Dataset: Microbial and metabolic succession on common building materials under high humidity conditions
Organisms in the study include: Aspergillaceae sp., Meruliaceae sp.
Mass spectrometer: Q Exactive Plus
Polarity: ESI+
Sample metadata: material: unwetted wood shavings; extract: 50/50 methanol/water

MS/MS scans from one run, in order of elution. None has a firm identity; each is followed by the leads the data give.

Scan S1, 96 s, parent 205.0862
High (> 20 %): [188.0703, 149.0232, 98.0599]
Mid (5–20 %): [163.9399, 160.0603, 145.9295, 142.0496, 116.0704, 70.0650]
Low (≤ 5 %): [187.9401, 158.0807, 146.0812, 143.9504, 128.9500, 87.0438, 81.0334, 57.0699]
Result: Mass differences fit C4H8 to 149.0232. Low-mass fragments fit 98.0599 C5H8NO+, 70.0650 C4H8N+. Commonly read as 70.0650 (proline immonium), though other structures fit.

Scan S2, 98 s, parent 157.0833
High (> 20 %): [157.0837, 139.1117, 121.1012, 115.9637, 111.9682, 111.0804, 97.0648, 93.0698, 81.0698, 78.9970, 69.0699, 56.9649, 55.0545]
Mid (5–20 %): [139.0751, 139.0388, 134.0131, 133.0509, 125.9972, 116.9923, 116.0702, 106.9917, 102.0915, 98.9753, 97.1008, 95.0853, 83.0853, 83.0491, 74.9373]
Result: Tentative composition C6H14NaO3+. Some main peaks are unassigned, so the spectrum may be mixed.

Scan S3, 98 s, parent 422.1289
High (> 20 %): [224.0915 [C11H14NO4+], 198.0760 [C9H12NO4+], 181.0493 [C9H9O4+], 178.0862 [C10H12NO2+], 152.0705 [C8H10NO2+], 139.0388 [C7H7O3+], 135.0439 [C8H7O2+]]
Mid (5–20 %): [225.0950, 180.1019 [C10H14NO2+], 163.0389 [C9H7O3+]]
Low (≤ 5 %): [199.0788, 182.0529, 179.0899, 161.0596, 153.0742]
Result: Tentative composition C16H24NO12+. This ion alone may not settle the call.

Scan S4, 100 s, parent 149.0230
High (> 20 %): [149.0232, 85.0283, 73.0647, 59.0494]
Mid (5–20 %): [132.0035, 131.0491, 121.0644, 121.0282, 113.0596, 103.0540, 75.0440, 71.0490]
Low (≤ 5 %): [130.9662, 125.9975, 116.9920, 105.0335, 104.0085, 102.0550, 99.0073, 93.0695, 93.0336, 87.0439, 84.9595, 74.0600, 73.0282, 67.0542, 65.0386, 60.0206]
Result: Composition C8H5O3+; not identified further. This scan alone may not settle the call.

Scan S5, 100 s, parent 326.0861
High (> 20 %): [326.0864 [C14H16NO8+ (precursor)], 308.1123, 308.0760 [C14H14NO7+], 290.0660 [C14H12NO6+], 280.0815 [C13H14NO6+], 272.0548 [C14H10NO5+], 262.1080, 248.0549 [C12H10NO5+], 244.0598 [C13H10NO4+]]
Mid (5–20 %): [280.1158, 262.0707 [C13H12NO5+], 260.0544 [C13H10NO5+], 236.0560 [C11H10NO5+], 234.0766 [C12H12NO4+], 234.0401 [C11H8NO5+], 222.0756 [C11H12NO4+], 220.0605 [C11H10NO4+], 216.0654 [C12H10NO3+], 208.0604 [C10H10NO4+], 190.0501 [C10H8NO3+], 98.9841]
Low (≤ 5 %): [309.0794, 235.0478, 232.0606, 230.0464, 202.0502, 176.0707, 162.0547]
Result: [M+H]+ of C14H15NO8; a weak lead is Pancratistatin, O=C1NC2C(O)C(O)C(O)C(O)C2c2cc3c(c(O)c21)OCO3 or something close to it.
Candidates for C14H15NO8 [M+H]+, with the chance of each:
Pancratistatin, O=C1NC2C(O)C(O)C(O)C(O)C2c2cc3c(c(O)c21)OCO3, p=25%
other, p=75%

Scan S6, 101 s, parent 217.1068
High (> 20 %): [217.1072 [C10H17O5+ (precursor)], 173.0808 [C8H13O4+], 155.0702 [C8H11O3+], 111.0440 [C6H7O2+], 83.0491 [C5H7O+]]
Mid (5–20 %): [199.0965 [C10H15O4+], 188.0706, 172.0970, 172.0600, 156.0735, 126.0546, 111.1165 [C8H15+], 101.0596 [C5H9O2+], 69.0700 [C5H9+]]
Low (≤ 5 %): [174.0846, 150.0647, 147.9898, 129.0547, 106.0467, 89.0595, 85.0646, 83.0851, 55.0544]
Result: Tentatively Lactone G (AA-DEG), O=C1CCCCC(=O)OCCOCCO1 (C10H16O5, [M+H]+).
Candidates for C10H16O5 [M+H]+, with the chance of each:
Lactone G (AA-DEG), O=C1CCCCC(=O)OCCOCCO1, p=60%
other, p=40%

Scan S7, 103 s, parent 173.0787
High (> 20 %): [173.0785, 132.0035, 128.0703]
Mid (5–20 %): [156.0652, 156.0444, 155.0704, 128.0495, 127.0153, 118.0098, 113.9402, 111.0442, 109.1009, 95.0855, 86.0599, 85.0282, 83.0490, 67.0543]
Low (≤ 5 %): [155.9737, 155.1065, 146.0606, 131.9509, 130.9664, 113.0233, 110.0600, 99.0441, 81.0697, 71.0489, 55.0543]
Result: Tentative composition C6H14NaO4+. The call may need more than this one scan. Some main peaks are unassigned, so the spectrum may be mixed.

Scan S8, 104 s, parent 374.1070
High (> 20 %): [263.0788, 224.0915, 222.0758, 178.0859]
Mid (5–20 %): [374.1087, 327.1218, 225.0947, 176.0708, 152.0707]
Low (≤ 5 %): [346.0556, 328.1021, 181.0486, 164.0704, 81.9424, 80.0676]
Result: Formula candidates: C19H20NO5S+ (score 0.29, explains 86%). Low-mass fragments fit 152.0707 C8H10NO2+.
